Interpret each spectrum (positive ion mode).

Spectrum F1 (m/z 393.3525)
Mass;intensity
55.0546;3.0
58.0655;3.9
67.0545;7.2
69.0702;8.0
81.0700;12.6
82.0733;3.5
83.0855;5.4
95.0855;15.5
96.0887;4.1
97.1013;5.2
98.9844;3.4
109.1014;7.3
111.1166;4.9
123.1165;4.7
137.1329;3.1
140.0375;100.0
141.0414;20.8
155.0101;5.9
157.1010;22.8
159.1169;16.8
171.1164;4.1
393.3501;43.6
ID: Best ion formula, uncertain: C29H45+. A better scan would help confirm this. Eluted at 492 s.

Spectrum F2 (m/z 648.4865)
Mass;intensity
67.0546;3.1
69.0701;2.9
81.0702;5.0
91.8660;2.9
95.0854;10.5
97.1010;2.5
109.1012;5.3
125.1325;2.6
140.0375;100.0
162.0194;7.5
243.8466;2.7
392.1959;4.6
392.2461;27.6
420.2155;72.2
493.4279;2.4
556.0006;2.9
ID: Small ions: 109.1012 C8H13+, 95.0854 C7H11+, 81.0702 C6H9+. Eluted at 472 s.

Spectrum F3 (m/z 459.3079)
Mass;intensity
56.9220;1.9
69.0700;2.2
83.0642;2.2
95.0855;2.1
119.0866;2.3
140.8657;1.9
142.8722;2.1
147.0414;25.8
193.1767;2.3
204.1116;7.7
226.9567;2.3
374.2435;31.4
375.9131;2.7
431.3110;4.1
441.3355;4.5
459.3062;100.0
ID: Small ions: 95.0855 C7H11+, 69.0700 C5H9+. Eluted at 490 s.

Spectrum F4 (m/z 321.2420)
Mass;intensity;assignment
67.0545;3.9;C5H7+
69.0702;4.3;C5H9+
71.0859;4.2;C5H11+
81.0699;16.6;C6H9+
83.0855;4.7;C6H11+
93.0698;6.7;C7H9+
95.0855;19.1;C7H11+
99.0804;3.9;C6H11O+
107.0854;5.4;C8H11+
109.0647;7.2;C7H9O+
109.1011;10.3;C8H13+
119.0855;4.7;C9H11+
121.1012;5.2;C9H13+
123.0803;16.0;C8H11O+
123.1170;3.8;C9H15+
133.1012;5.2;C10H13+
151.1118;4.5;C10H15O+
179.1429;84.1;C12H19O+
265.1795;8.5;C16H25O3+ (C4H8 lost)
293.2464;3.8;
303.2327;10.3;C20H31O2+ (H2O lost)
321.2423;100.0;C20H33O3+ (precursor)
ID: Tentatively the lipid FA 20:4;O (C20H32O3, [M+H]+). Estimated probability 0.51. Eluted at 474 s.

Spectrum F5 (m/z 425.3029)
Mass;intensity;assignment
57.0340;44.2;C3H5O+
57.0704;100.0;C4H9+
59.0496;6.5;C3H7O+
69.0702;19.4;C5H9+
71.0858;97.9;C5H11+
75.0443;92.7;C3H7O2+
81.0699;8.9;C6H9+
83.0857;15.4;C6H11+
85.1013;63.7;C6H13+
95.0854;5.7;C7H11+
97.1013;17.2;C7H13+
98.9842;49.2;H4O4P+
99.1169;5.6;C7H15+
111.1169;8.1;C8H15+
121.1013;5.5;C9H13+
145.1012;5.6;C11H13+
197.1326;5.6;C15H17+
199.1478;5.2;C15H19+
239.1798;5.4;
379.3370;7.7;
397.3472;19.9;
407.3308;10.8;
ID: Tentatively the lipid LPA O-18:0 (C21H45O6P, [M+H]+). Estimated probability 0.51. Eluted at 458 s.

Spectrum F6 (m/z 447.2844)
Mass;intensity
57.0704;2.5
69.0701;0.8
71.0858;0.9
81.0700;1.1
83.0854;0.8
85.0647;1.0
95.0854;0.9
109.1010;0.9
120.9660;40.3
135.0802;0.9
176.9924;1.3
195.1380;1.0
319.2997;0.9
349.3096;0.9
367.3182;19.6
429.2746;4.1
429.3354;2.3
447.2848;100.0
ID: Best ion formula, uncertain: C21H45NaO6P+. Eluted at 463 s.

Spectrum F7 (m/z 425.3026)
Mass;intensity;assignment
55.0546;5.0;C4H7+
57.0340;47.7;C3H5O+
57.0704;90.2;C4H9+
59.0495;5.7;C3H7O+
69.0702;19.1;C5H9+
71.0858;79.3;C5H11+
75.0443;100.0;C3H7O2+
81.0699;9.0;C6H9+
83.0856;14.6;C6H11+
85.1013;61.0;C6H13+
95.0856;6.8;C7H11+
97.1012;13.7;C7H13+
98.9841;44.2;H4O4P+
99.1169;5.9;C7H15+
107.0853;5.2;C8H11+
111.1167;8.0;C8H15+
121.1009;5.8;C9H13+
157.1010;4.9;C12H13+
173.0207;5.8;C3H10O6P+
199.1485;4.8;C15H19+
393.2375;36.2;
425.3034;10.6;C21H46O6P+ (precursor)
ID: Tentatively the lipid LPA O-18:0 (C21H45O6P, [M+H]+). Estimated probability 0.51. Eluted at 481 s.

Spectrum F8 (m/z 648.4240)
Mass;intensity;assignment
95.0854;2.3;
140.0374;30.5;
162.0193;10.3;
392.1840;5.4;C22H27NNaO4+
392.2459;7.3;
420.2151;100.0;C24H31NNaO4+
648.4235;18.6;C38H59NNaO6+ (precursor)
ID: Best ion formula, uncertain: C38H59NNaO6+. Another ion of the same compound would help confirm this. Estimated probability 0.54. Eluted at 481 s.

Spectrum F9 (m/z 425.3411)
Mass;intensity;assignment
55.0547;5.6;C4H7+
57.0340;40.2;C3H5O+
57.0704;97.2;C4H9+
59.0496;8.7;C3H7O+
69.0702;16.5;C5H9+
71.0858;92.2;C5H11+
75.0443;100.0;C3H7O2+
81.0701;9.8;C6H9+
83.0857;16.6;C6H11+
85.1013;73.2;C6H13+
95.0853;6.2;C7H11+
97.1012;19.0;C7H13+
98.9842;60.3;
99.1167;6.6;C7H15+
109.1011;5.4;C8H13+
111.1170;8.9;C8H15+
112.9999;8.5;
127.1477;4.0;
133.1012;6.1;C10H13+
171.1158;4.2;
397.3479;4.4;
407.3369;5.0;
ID: Composition C29H45O2+; not identified further. A better scan would help confirm this. Estimated probability 0.95. Eluted at 459 s.

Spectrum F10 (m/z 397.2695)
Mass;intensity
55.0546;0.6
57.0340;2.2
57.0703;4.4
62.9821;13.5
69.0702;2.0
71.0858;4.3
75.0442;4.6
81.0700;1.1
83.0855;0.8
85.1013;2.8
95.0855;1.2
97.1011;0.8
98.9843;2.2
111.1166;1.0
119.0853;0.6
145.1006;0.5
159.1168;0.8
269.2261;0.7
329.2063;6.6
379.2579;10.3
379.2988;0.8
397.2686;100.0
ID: Losses from the precursor: H2O to 379.2579, C5H8 to 329.2063. Small ions: 159.1168 C12H15+, 111.1166 C8H15+, 97.1011 C7H13+, 95.0855 C7H11+, 85.1013 C6H13+, 83.0855 C6H11+, 81.0700 C6H9+, 75.0442 C3H7O2+, 71.0858 C5H11+, 69.0702 C5H9+, 57.0703 C4H9+. Eluted at 454 s.

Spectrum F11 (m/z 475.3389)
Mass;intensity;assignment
57.0703;5.2;C4H9+
64.0092;3.0;
69.0700;3.9;C5H9+
73.0041;3.0;
81.0701;3.4;
109.1003;3.7;
141.0168;3.2;
251.0470;15.6;
307.1100;10.3;
363.1721;15.3;
425.3024;92.7;
434.2960;33.6;
443.3130;67.8;C26H44NaO4+ (CH4O lost)
457.3290;22.4;C27H46NaO4+ (H2O lost)
475.3402;100.0;C27H48NaO5+ (precursor)
ID: Best ion formula, uncertain: C27H48NaO5+. Another ion of the same compound would help confirm this. Estimated probability 0.60. Eluted at 466 s.

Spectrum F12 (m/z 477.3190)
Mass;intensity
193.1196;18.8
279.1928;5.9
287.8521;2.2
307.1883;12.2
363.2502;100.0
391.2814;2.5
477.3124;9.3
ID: Tentative formulas, best first: C26H46NaO6+ 0.18. Eluted at 479 s.

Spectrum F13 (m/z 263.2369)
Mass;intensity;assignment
57.0703;20.8;C4H9+
67.0545;37.5;C5H7+
69.0702;14.5;C5H9+
81.0700;64.4;C6H9+
83.0856;13.8;C6H11+
93.0699;22.6;C7H9+
95.0855;67.0;C7H11+
105.0698;14.3;C8H9+
107.0855;18.8;C8H11+
109.1011;45.2;C8H13+
119.0855;22.4;C9H11+
121.1011;26.6;C9H13+
123.1167;23.7;C9H15+
133.1011;31.0;C10H13+
135.1167;19.1;C10H15+
147.1167;27.1;C11H15+
149.1324;17.5;C11H17+
161.1324;24.0;C12H17+
163.1481;14.5;C12H19+
175.1480;14.9;C13H19+ (C5H12O lost)
245.2263;76.3;C18H29+ (H2O lost)
263.2368;100.0;C18H31O+ (precursor)
ID: Composition C18H31O+; not identified further. Class: Fatty Acyls. Estimated probability 1.00. Eluted at 480 s.

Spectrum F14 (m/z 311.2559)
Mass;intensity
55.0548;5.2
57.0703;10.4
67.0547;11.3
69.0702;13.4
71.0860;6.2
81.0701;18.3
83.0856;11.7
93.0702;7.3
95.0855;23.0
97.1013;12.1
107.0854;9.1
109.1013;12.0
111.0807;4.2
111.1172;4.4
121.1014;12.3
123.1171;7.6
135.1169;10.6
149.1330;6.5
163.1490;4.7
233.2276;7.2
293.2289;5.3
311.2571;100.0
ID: Small ions: 111.1172 C8H15+, 111.0807 C7H11O+, 109.1013 C8H13+, 107.0854 C8H11+, 97.1013 C7H13+, 95.0855 C7H11+, 93.0702 C7H9+, 83.0856 C6H11+, 81.0701 C6H9+, 71.0860 C5H11+, 69.0702 C5H9+, 67.0547 C5H7+, 57.0703 C4H9+. Eluted at 458 s.

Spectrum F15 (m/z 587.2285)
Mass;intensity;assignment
439.1915;1.1;
440.1996;1.5;
441.2087;1.3;
454.2138;2.3;
455.2229;18.6;
456.2303;3.6;C31H28N4+•
468.1938;1.6;
481.2032;7.9;C32H25N4O+
482.2096;8.9;
483.2178;19.5;
484.2265;8.2;C34H30NO2+
485.1972;1.5;C31H25N4O2+
487.2094;2.0;
496.1900;4.9;C34H26NO3+ (CH5N3O2 lost)
499.2125;3.7;C32H27N4O2+ (C3H4O3 lost)
500.2207;4.2;
511.2123;22.6;C33H27N4O2+ (C2H4O3 lost)
512.1835;1.0;
513.1941;1.4;
527.2073;12.1;C33H27N4O3+ (C2H4O2 lost)
543.2390;9.4;C34H31N4O3+ (CO2 lost)
587.2283;100.0;C35H31N4O5+ (precursor)
ID: C35H31N4O5+; most likely C35H30N4O5 as [M+H]+. No structure assigned. Class: Tetrapyrroles and derivatives. Estimated probability 0.74. Eluted at 496 s.
Ranked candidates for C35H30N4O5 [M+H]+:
- C=CC1=C(C)c2cc3[nH]c(c(C=CC(=O)O)c3C)c3c4nc(cc5[nH]c(cc1n2)c(C)c5C=C)C(C)=C4C(=O)C3C(=O)OC, p=30%
- other, p=70%

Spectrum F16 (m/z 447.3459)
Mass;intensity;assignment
57.0703;42.3;C4H9+
69.0702;9.0;C5H9+
71.0858;7.7;C5H11+
81.0700;13.8;C6H9+
83.0856;8.8;C6H11+
85.0648;36.1;C5H9O+
95.0855;14.3;C7H11+
107.0856;7.2;C8H11+
120.9662;41.1;
123.0800;17.4;C8H11O+
135.0804;27.1;C9H11O+
135.1167;7.4;C10H15+
177.1276;10.6;C12H17O+
193.1221;27.8;C12H17O2+
195.1377;16.5;C12H19O2+
319.2984;15.0;
367.3171;27.9;
373.3088;7.2;
375.2894;46.2;C24H39O3+ (C4H8O lost)
429.2766;11.0;
429.3349;21.2;C28H45O3+ (H2O lost)
447.3450;100.0;C28H47O4+ (precursor)
ID: Best ion formula, uncertain: C28H47O4+. Estimated probability 0.57. Eluted at 460 s.

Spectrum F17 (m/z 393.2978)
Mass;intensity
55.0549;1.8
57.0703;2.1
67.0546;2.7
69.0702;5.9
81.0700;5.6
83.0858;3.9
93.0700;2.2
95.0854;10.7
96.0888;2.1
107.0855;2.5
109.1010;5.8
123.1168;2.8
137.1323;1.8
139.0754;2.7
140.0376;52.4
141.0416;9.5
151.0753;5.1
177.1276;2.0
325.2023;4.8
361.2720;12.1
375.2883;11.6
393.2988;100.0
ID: Best ion formula, uncertain: C22H42NaO4+. Another ion of the same compound would help confirm this. Eluted at 453 s.

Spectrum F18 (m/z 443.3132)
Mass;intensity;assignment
57.0701;5.1;C4H9+
69.0698;9.9;C5H9+
81.0697;7.3;C6H9+
83.0853;5.9;C6H11+
85.1008;4.6;C6H13+
91.8708;3.8;
95.0851;7.8;C7H11+
97.1009;6.4;C7H13+
107.0850;5.0;C8H11+
109.1006;6.1;C8H13+
111.1161;5.3;C8H15+
121.1005;4.8;C9H13+
135.0804;3.9;C9H11O+
145.1005;5.8;C11H13+
173.0962;16.9;C12H13O+
175.1104;5.8;
183.1143;4.6;
187.1121;15.9;C13H15O+
191.1062;14.9;C12H15O2+
407.3285;7.5;
425.3426;21.0;
443.3131;100.0;C26H44NaO4+ (precursor)
ID: Best ion formula, uncertain: C26H44NaO4+. Estimated probability 0.66. Eluted at 470 s.

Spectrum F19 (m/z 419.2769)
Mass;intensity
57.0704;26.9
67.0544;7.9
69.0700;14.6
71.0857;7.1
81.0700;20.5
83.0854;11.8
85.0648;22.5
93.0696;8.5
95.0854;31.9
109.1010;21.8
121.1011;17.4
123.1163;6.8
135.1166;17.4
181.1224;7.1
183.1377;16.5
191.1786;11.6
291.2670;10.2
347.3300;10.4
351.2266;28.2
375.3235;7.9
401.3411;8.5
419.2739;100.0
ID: Small ions: 135.1166 C10H15+, 123.1163 C9H15+, 121.1011 C9H13+, 109.1010 C8H13+, 95.0854 C7H11+, 93.0696 C7H9+, 85.0648 C5H9O+, 83.0854 C6H11+, 81.0700 C6H9+, 71.0857 C5H11+, 69.0700 C5H9+, 67.0544 C5H7+. Eluted at 490 s.

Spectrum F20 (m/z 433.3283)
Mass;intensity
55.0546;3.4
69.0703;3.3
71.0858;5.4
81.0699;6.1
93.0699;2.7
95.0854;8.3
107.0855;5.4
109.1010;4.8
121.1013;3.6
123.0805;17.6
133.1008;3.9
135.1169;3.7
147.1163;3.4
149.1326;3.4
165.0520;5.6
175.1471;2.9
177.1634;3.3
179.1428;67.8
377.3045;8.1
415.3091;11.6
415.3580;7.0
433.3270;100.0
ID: Tentative formulas, best first: C25H46NaO4+ 0.10. Small ions: 149.1326 C11H17+, 147.1163 C11H15+, 135.1169 C10H15+, 133.1008 C10H13+, 123.0805 C8H11O+, 121.1013 C9H13+, 109.1010 C8H13+, 107.0855 C8H11+, 95.0854 C7H11+, 81.0699 C6H9+, 71.0858 C5H11+. Eluted at 499 s.

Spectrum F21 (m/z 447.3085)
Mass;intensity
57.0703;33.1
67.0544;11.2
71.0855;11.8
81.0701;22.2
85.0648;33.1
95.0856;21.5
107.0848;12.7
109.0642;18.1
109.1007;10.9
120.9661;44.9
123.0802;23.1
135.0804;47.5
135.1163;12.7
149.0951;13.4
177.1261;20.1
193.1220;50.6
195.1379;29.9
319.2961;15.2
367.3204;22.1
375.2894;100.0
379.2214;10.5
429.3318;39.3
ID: Small ions: 135.0804 C9H11O+, 123.0802 C8H11O+, 109.1007 C8H13+, 95.0856 C7H11+, 85.0648 C5H9O+, 81.0701 C6H9+, 71.0855 C5H11+, 67.0544 C5H7+, 57.0703 C4H9+. Eluted at 460 s.

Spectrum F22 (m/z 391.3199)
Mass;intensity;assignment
57.0703;11.4;C4H9+
67.0544;8.1;C5H7+
69.0702;8.5;C5H9+
71.0859;11.6;C5H11+
81.0700;18.1;C6H9+
83.0856;9.8;C6H11+
85.1012;7.2;C6H13+
89.0598;29.0;
93.0699;9.6;C7H9+
95.0855;15.2;C7H11+
107.0854;7.7;C8H11+
109.0648;14.3;C7H9O+
109.1013;10.5;C8H13+
119.0856;8.6;C9H11+
121.1011;11.3;C9H13+
133.1011;9.4;C10H13+
137.0961;40.7;C9H13O+
147.1166;7.2;C11H15+
165.1274;56.4;C11H17O+
345.3140;11.0;
373.3094;60.2;C25H41O2+ (H2O lost)
391.3203;100.0;C25H43O3+ (precursor)
ID: Best ion formula, uncertain: C25H43O3+. Estimated probability 0.77. Eluted at 478 s.

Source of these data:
Source given for the study: environmental samples
Instrument: Q Exactive
Method: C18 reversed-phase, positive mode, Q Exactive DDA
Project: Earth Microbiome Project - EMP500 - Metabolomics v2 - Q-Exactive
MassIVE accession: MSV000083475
